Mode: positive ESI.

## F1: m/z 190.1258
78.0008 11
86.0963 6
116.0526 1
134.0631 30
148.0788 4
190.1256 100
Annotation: Ion C9H20NOS+, likely [M+H]+ of C9H19NOS; structure open. Confidence 0.87. Retention time: 3.2 min.
Fragment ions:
  78.0008 CH4NOS+
  86.0963 C5H12N+
  134.0631 C5H12NOS+ (loss of C4H8)
  148.0788 C6H14NOS+ (loss of C3H6)
  190.1256 precursor

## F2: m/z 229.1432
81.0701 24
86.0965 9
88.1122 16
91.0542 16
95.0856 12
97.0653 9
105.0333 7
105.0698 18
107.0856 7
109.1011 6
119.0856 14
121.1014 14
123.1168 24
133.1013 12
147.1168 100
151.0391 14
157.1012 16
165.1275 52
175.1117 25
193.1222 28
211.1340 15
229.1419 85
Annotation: Likely the lipid FA 12:2;O2 (C12H20O4, [M+H]+). Confidence 0.73. Retention time: 3.2 min.
Fragment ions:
  81.0701 C6H9+
  91.0542 C7H7+
  95.0856 C7H11+
  97.0653 C6H9O+
  105.0333 C7H5O+
  105.0698 C8H9+
  107.0856 C8H11+
  109.1011 C8H13+
  119.0856 C9H11+
  121.1014 C9H13+
  123.1168 C9H15+
  133.1013 C10H13+ (loss of C2H8O4)
  147.1168 C11H15+ (loss of CH6O4)
  157.1012 C12H13+ (loss of H8O4)
  165.1275 C11H17O+ (loss of CH2O2 + H2O)
  175.1117 C12H15O+ (loss of 3 H2O)
  193.1222 C12H17O2+ (loss of 2 H2O)
  229.1419 precursor

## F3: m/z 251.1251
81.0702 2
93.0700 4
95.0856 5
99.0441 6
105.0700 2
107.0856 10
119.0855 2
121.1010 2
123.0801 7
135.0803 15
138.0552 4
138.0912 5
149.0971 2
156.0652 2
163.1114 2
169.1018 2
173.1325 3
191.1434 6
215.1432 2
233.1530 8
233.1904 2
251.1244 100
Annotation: Tentative composition C12H20NaO4+. This scan alone may not settle the call. Confidence 0.70. Retention time: 3.2 min.
Fragment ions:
  81.0702 C6H9+
  93.0700 C7H9+
  95.0856 C7H11+
  99.0441 C5H7O2+
  105.0700 C8H9+
  107.0856 C8H11+
  119.0855 C9H11+
  121.1010 C9H13+
  123.0801 C8H11O+
  135.0803 C9H11O+
  163.1114 C11H15O+ (loss of CH5NaO3)
  251.1244 precursor

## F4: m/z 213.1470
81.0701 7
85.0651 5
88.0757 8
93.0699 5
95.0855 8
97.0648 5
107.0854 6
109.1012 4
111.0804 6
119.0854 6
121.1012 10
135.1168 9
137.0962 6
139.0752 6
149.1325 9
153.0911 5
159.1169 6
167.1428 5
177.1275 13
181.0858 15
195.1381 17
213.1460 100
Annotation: Mass differences fit CH2O2 to 167.1428. By mass alone: 167.1428 C11H19O+, 149.1325 C11H17+, 137.0962 C9H13O+, 135.1168 C10H15+, 121.1012 C9H13+, 111.0804 C7H11O+, 109.1012 C8H13+, 107.0854 C8H11+, 97.0648 C6H9O+, 95.0855 C7H11+, 93.0699 C7H9+, 85.0651 C5H9O+, 81.0701 C6H9+. No confident formula. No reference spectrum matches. Retention time: 3.2 min.

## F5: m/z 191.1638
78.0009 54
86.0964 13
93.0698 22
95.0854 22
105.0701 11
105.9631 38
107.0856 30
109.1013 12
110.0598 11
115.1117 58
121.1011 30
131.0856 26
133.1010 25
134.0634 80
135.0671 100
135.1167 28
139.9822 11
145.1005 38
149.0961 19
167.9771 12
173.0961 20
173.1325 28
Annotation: By mass alone: 115.1117 C7H15O+. No confident formula. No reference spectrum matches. Retention time: 3.3 min.

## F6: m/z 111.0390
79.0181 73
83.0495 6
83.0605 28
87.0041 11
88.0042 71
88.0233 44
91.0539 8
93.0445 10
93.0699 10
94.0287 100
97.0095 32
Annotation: No confident formula. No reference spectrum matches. Retention time: 3.3 min.

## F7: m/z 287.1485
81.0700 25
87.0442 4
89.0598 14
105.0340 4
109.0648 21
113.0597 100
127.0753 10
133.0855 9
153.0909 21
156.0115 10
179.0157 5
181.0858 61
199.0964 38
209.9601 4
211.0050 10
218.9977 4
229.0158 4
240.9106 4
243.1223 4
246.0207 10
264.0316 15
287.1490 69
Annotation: Ion C14H23O6+, likely [M+H]+ of C14H22O6; structure open. This scan alone may not settle the call. Confidence 0.88. Retention time: 3.3 min.
Fragment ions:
  81.0700 C6H9+
  87.0442 C4H7O2+
  89.0598 C4H9O2+
  109.0648 C7H9O+
  113.0597 C6H9O2+
  127.0753 C7H11O2+
  133.0855 C6H13O3+
  153.0909 C9H13O2+
  181.0858 C10H13O3+
  199.0964 C10H15O4+ (loss of C4H8O2)
  243.1223 C12H19O5+ (loss of C2H4O)
  287.1490 precursor

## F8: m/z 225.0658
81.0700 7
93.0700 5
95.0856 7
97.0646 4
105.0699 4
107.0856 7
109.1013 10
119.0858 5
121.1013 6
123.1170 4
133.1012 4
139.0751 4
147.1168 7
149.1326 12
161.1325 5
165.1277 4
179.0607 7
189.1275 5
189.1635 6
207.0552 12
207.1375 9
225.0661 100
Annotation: The ion is C13H9N2O2+. This scan alone may not settle the call. Retention time: 3.4 min.

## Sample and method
Sample origin: Homo sapiens
Mass spectrometer: Q Exactive
Material: tooth powder
Extract: methanol-water (1:1)
Clinical group: no disease reported
Method: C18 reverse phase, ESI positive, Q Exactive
Title: phase2 1000 teeth
Accession: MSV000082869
